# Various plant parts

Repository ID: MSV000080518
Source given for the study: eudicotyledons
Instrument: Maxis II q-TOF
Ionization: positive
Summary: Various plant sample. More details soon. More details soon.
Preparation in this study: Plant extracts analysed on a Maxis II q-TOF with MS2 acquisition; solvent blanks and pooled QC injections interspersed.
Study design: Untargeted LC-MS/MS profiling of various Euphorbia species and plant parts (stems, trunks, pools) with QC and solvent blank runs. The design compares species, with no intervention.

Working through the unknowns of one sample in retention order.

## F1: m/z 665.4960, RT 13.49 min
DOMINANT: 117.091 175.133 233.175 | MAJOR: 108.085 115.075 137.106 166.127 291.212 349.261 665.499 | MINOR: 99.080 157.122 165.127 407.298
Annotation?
Best ion formula, uncertain: C37H70NaO8+.
Fragment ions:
99.080 C6H11O+
115.075 C6H11O2+
117.091 C6H13O2+
157.122 C9H17O2+
165.127 C11H17O+
175.133 C9H19O3+
233.175 C12H25O4+
407.298 C21H43O7+
665.499 C37H70NaO8+ precursor

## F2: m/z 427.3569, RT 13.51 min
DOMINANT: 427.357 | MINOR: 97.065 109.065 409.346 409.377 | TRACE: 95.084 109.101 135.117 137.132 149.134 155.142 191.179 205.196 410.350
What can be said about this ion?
Best ion formula, uncertain: C29H47O2+.
Possible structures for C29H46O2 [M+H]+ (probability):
CC(C)=CC(=O)CC(C)C1CCC2C3CC=C4C(C)(C)C(O)CCC4(C)C3CCC12C (14%)
CC1CC2=CC(=O)CCC2(C)C2CCC3(C)C(C(C)CCC4(C)OC4(C)C)CCC3C12 (12%)
CCC(CCC(C)C1CCC2C3CCC4=CC(=O)CCC4(C)C3CCC12C)C(C)C=O (11%)
CC(C)CC(=O)CCC(C)C1CCC2C3C(C)CC4=CC(=O)CCC4(C)C3CCC12C (9%)
CC(C)=CCCC(C)C1CCC2C3CC=C4C(C)(C)C(=O)C(O)CC4(C)C3CCC12C (8%)
not listed (46%)
Fragment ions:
95.084 C7H11+
97.065 C6H9O+
109.065 C7H9O+
109.101 C8H13+
137.132 C10H17+
155.142 C10H19O+
191.179 C14H23+
409.346 C29H45O+ (H2O lost)
427.357 C29H47O2+ precursor

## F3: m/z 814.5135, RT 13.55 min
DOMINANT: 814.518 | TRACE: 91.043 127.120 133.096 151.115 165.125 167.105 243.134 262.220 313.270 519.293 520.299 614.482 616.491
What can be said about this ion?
Unknown.

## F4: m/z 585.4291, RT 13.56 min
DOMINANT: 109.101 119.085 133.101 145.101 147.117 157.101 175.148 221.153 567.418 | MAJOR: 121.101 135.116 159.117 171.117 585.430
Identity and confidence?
Ion C40H57O3+, likely [M+H]+ of C40H56O3; structure open. Class: Prenol lipids.
Possible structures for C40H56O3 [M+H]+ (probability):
Antheraxanthin, CC(C=CC=C(C)C=CC1=C(C)CC(O)CC1(C)C)=CC=CC=C(C)C=CC=C(C)C=CC12OC1(C)CC(O)CC2(C)C (24%)
capsanthin, CC(C=CC=C(C)C=CC(=O)C1(C)CC(O)CC1(C)C)=CC=CC=C(C)C=CC=C(C)C=CC1=C(C)CC(O)CC1(C)C (21%)
CC(=O)CCCC(C)(C)C(=O)C=CC(C)=CC=CC(C)=CC=CC=C(C)C=CC=C(C)C=CC12OC1(C)CCCC2(C)C (4%)
not listed (51%)
Fragment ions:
109.101 C8H13+
119.085 C9H11+
145.101 C11H13+
157.101 C12H13+
159.117 C12H15+
171.117 C13H15+
221.153 C14H21O2+
567.418 C40H55O2+ (H2O lost)
585.430 C40H57O3+ precursor

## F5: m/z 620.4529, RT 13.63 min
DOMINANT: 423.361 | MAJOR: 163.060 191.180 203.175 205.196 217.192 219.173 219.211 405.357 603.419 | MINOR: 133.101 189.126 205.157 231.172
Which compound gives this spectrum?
No annotation.

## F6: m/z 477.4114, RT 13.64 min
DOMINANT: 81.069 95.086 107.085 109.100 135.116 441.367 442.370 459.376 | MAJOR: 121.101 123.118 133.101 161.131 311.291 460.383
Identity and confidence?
The ion is C30H54NO3+. The selected precursor is its M+1 isotope peak.

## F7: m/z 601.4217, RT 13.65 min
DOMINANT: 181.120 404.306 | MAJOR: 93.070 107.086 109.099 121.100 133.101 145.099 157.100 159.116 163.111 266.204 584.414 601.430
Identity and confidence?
Best ion formula, uncertain: C40H57O4+. A better scan would help confirm this.

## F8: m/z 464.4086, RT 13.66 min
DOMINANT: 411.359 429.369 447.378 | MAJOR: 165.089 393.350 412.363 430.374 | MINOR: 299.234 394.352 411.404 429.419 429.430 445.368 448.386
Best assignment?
Best ion formula, uncertain: C29H54NO3+. Another ion of the same compound would help confirm this.
Fragment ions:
393.350 C29H45+ (H9NO3 lost)
411.359 C29H47O+ (2 H2O + NH3 lost)
429.369 C29H49O2+ (H2O + NH3 lost)

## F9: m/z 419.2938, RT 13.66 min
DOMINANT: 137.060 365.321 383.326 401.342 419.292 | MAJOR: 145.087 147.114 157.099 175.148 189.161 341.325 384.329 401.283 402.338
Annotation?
Neutral losses: H2O to 401.283.

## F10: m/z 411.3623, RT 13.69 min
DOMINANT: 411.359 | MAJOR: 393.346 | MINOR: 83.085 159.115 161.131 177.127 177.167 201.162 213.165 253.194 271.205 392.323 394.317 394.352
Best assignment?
Best ion formula, uncertain: C29H47O+.

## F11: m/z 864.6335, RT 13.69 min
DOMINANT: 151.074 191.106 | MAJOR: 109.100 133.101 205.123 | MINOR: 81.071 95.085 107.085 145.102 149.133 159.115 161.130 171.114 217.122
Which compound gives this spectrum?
Low-mass fragments fit 109.100 C8H13+, 107.085 C8H11+, 95.085 C7H11+.

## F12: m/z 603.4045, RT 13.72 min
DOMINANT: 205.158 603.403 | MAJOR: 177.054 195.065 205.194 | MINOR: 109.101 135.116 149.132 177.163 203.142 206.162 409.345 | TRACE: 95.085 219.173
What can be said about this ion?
Ranked ion formulas (unconfirmed): C39H55O5+ (84% of fragment height). Low-mass fragments fit 109.101 C8H13+.

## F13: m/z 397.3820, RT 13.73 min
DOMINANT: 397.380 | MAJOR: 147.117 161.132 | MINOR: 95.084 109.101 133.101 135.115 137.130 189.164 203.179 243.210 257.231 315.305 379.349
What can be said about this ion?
The ion is C29H49+.

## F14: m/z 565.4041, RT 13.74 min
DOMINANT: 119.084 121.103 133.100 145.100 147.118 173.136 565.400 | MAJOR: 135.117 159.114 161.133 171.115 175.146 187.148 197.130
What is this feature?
Unassigned.

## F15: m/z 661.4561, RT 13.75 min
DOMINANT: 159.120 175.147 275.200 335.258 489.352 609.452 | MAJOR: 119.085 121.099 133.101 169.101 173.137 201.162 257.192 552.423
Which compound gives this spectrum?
Low-mass fragments fit 169.101 C13H13+, 119.085 C9H11+.

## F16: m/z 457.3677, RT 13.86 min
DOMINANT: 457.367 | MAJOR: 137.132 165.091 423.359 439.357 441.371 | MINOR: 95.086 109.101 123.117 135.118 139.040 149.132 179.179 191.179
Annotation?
The ion is C30H49O3+.
Fragment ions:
95.086 C7H11+
109.101 C8H13+
137.132 C10H17+
165.091 C10H13O2+
179.179 C13H23+
191.179 C14H23+
439.357 C30H47O2+ (H2O lost)
457.367 C30H49O3+ precursor

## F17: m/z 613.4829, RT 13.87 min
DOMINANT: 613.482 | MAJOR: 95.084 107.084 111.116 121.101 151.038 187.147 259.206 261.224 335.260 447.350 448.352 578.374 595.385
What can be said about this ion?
Best ion formula, uncertain: C39H65O5+.

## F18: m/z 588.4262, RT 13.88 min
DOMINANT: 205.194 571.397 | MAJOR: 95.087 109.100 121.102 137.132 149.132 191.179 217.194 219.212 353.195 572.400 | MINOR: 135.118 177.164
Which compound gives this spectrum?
Neutral losses: NH3 to 571.397. Low-mass fragments fit 137.132 C10H17+, 109.100 C8H13+.

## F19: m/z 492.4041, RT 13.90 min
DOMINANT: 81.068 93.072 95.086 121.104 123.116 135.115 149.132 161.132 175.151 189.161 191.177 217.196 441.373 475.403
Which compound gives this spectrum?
The ion is C30H54NO4+. Some main peaks are unassigned, so the spectrum may be mixed.

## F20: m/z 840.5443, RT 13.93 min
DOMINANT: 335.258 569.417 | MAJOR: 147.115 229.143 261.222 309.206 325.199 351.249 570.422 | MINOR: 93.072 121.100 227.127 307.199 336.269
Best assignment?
Best ion formula, uncertain: C45H78NO13+.
Fragment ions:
227.127 C12H19O4+
229.143 C12H21O4+
309.206 C21H27NO+•
325.199 C18H29O5+
335.258 C21H35O3+
336.269 C24H34N+
569.417 C36H57O5+

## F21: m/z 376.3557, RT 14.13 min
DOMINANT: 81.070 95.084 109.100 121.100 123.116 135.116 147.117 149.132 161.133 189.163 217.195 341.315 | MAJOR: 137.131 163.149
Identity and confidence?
Ion C25H46NO+, likely [M+NH4]+ of C25H42O; structure open. Class: Prenol lipids.
Fragment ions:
81.070 C6H9+
95.084 C7H11+
109.100 C8H13+
137.131 C10H17+
189.163 C14H21+
217.195 C16H25+

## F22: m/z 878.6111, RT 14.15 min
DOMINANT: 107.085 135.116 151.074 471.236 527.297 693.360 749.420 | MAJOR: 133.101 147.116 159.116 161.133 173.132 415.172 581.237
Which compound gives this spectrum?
Low-mass fragments fit 159.116 C12H15+, 107.085 C8H11+.

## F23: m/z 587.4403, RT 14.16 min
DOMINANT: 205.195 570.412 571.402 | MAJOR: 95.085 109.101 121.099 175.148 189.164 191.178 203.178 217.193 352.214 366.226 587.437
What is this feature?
Best ion formula, uncertain: C35H59N2O5+.
Fragment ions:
95.085 C7H11+
109.101 C8H13+
189.164 C14H21+
191.178 C14H23+
203.178 C15H23+
205.195 C15H25+
217.193 C16H25+
366.226 C20H32NO5+
570.412 C35H56NO5+ (NH3 lost)
587.437 C35H59N2O5+ precursor

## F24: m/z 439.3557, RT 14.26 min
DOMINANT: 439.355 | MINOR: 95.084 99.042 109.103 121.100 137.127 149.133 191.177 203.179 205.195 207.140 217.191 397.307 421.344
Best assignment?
The ion is C30H47O2+.

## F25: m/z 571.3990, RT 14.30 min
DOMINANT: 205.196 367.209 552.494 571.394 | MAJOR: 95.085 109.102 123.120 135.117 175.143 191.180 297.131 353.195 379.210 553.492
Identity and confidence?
Best ion formula, uncertain: C35H55O6+.

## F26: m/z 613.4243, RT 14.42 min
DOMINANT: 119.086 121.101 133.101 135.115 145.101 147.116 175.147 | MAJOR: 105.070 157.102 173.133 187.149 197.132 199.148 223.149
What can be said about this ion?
Best ion formula, uncertain: C41H57O4+.
Fragment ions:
105.070 C8H9+
119.086 C9H11+
145.101 C11H13+
197.132 C15H17+

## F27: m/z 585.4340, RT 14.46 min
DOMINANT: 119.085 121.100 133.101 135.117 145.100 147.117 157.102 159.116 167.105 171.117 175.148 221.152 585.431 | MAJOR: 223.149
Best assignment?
Best ion formula, uncertain: C33H61O8+.
Fragment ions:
119.085 C9H11+
159.116 C12H15+
167.105 C10H15O2+
171.117 C13H15+
221.152 C14H21O2+
585.431 C33H61O8+ precursor

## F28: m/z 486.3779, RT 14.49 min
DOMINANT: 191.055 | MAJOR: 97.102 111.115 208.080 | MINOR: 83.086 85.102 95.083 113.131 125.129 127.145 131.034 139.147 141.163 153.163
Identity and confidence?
Best ion formula, uncertain: C27H52NO6+.
Fragment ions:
83.086 C6H11+
131.034 C5H7O4+
139.147 C10H19+
141.163 C10H21+
153.163 C11H21+
191.055 C7H11O6+
208.080 C7H14NO6+

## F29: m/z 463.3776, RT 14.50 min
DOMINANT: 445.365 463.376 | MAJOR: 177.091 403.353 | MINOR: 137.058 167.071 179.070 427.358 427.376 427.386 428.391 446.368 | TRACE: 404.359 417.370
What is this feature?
Ion C29H51O4+, likely [M+H]+ of C29H50O4; structure open.
Possible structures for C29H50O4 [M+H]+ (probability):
Alpha-Tocospiro A, CC(=O)C1(O)C(C)=C(C)C(=O)C12CCC(C)(CCCC(C)CCCC(C)CCCC(C)C)O2 (20%)
CC(=O)C12OC(C)(CCCC(C)CCCC(C)CCCC(C)C)CCC1(O)C(=O)C(C)=C2C (6%)
CC1=C2CCC(C)(CCCC(C)CCCC(C)CCCC(C)C)OC23OC3(C)C(C)(O)C1=O (4%)
not listed (70%)
Fragment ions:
177.091 C11H13O2+
179.070 C10H11O3+
417.370 C28H49O2+ (CH2O2 lost)
445.365 C29H49O3+ (H2O lost)
463.376 C29H51O4+ precursor
